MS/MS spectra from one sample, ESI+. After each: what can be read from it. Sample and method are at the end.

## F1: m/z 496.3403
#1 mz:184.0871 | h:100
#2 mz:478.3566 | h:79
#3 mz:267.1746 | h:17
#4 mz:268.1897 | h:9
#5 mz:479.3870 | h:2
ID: Best ion formula, uncertain: C24H51NO7P+. This scan alone may not settle the call. Elutes at 431 s.

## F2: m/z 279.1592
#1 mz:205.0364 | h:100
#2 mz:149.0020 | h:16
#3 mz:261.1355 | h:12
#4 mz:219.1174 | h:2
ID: Ion formula C16H23O4+; adduct and structure open. This scan alone may not settle the call. Much of the strong signal is not assigned to this ion. Elutes at 438 s.

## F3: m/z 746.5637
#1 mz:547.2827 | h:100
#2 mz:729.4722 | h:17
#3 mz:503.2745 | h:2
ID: Ion formula C37H80NO13+; adduct and structure open. This scan alone may not settle the call. Much of the strong signal is not assigned to this ion. Elutes at 429 s.

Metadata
Source: Homo sapiens
Instrument: LTQ Velos ETD
This injection: material: cerebrospinal fluid; method: lipidomics LC-MS/MS positive mode; clinical group: reference population (no known metabolic disease)
Project: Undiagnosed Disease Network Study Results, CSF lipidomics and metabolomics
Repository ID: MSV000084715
